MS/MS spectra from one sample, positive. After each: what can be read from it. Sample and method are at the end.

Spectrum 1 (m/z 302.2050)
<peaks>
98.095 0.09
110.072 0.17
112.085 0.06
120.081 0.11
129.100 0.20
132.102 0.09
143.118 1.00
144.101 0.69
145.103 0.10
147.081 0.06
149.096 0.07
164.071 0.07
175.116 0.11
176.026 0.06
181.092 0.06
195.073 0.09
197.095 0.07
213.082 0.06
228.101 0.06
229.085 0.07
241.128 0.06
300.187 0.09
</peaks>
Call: C14H28N3O4+; most likely C14H27N3O4 as [M+H]+. No structure assigned. This scan alone may not settle the call. Estimated probability 0.70. RT 170 s.
Candidates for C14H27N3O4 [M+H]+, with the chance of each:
  Gly-Ile-Ile, CCC(C)C(NC(=O)C(NC(=O)CN)C(C)CC)C(=O)O 0.05
  Gly-Ile-Leu, CCC(C)C(NC(=O)CN)C(=O)NC(CC(C)C)C(=O)O 0.03
  Gly-Leu-Ile, CCC(C)C(NC(=O)C(CC(C)C)NC(=O)CN)C(=O)O 0.03
  something else 0.89

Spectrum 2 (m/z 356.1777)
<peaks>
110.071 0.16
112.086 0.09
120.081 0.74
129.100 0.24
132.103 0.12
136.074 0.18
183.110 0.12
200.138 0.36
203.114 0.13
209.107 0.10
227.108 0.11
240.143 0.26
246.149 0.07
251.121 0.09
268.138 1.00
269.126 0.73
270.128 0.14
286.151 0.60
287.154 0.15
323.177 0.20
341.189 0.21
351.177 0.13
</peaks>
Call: Tentative composition C14H31NO7P+. This scan alone may not settle the call. RT 171 s.

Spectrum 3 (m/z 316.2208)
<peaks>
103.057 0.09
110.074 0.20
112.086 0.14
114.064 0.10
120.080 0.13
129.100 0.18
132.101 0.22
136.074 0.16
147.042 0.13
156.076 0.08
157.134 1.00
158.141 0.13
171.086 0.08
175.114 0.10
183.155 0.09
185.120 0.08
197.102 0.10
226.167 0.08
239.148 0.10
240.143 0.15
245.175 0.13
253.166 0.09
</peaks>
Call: Small ions: 114.064 C4H8N3O+. RT 175 s.

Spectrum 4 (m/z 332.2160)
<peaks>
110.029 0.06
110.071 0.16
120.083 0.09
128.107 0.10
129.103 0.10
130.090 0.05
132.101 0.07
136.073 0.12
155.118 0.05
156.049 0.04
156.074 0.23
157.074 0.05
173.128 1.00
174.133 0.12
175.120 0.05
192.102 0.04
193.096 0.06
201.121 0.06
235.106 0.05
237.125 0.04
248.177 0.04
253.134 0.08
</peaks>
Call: C15H30N3O5+; most likely C15H29N3O5 as [M+H]+. No structure assigned. This scan alone may not settle the call. Estimated probability 0.89. RT 178 s.

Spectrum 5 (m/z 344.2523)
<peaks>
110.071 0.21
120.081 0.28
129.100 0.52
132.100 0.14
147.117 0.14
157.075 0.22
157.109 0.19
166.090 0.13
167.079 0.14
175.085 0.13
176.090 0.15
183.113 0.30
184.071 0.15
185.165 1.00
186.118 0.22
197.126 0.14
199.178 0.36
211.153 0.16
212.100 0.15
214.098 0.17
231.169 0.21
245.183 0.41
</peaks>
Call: Tentative composition C17H34N3O4+. This scan alone may not settle the call. Estimated probability 0.76. RT 185 s.

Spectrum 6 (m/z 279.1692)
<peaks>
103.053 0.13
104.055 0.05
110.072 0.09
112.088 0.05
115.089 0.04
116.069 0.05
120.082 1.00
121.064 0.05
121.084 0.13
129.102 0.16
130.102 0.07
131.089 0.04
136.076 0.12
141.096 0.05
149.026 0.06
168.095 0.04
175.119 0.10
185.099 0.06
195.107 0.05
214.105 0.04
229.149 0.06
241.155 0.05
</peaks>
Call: C15H23N2O3+; most likely C15H22N2O3 as [M+H]+. No structure assigned. Class: Carboxylic acids and derivatives. Estimated probability 0.88. RT 186 s.

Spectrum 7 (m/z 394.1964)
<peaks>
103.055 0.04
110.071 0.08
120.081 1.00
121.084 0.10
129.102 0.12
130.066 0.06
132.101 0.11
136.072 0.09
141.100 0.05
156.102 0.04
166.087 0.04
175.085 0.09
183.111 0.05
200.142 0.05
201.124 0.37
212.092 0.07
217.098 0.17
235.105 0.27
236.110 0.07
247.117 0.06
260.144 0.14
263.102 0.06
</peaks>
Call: C19H28N3O6+; most likely C19H27N3O6 as [M+H]+. No structure assigned. Estimated probability 0.79. RT 194 s.
Candidates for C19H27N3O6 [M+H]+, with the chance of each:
  Phe-Asp-Leu, CC(C)CC(NC(=O)C(CC(=O)O)NC(=O)C(N)Cc1ccccc1)C(=O)O 0.16
  Phe-Asp-Ile, CCC(C)C(NC(=O)C(CC(=O)O)NC(=O)C(N)Cc1ccccc1)C(=O)O 0.10
  Leu-Asp-Phe, CC(C)CC(N)C(=O)NC(CC(=O)O)C(=O)NC(Cc1ccccc1)C(=O)O 0.08
  Asp-Phe-Leu, CC(C)CC(NC(=O)C(Cc1ccccc1)NC(=O)C(N)CC(=O)O)C(=O)O 0.08
  Asp-Leu-Phe, CC(C)CC(NC(=O)C(N)CC(=O)O)C(=O)NC(Cc1ccccc1)C(=O)O 0.08
  something else 0.50

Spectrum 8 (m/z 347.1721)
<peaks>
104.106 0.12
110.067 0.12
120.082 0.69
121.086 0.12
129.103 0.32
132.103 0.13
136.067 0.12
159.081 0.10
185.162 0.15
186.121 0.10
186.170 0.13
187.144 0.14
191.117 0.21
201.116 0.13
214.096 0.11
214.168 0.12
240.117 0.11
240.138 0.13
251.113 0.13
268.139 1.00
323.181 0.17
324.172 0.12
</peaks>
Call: Losses from the precursor: C6H10O4 to 201.116. Small ions: 132.103 C6H14NO2+, 104.106 C5H14NO+. RT 199 s.

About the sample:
Source given for the study: animalia
Mass spectrometer: maXis
Preparation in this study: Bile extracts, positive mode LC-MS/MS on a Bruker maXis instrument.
Method: positive mode LC-MS/MS, maXis
Material: bile
Title: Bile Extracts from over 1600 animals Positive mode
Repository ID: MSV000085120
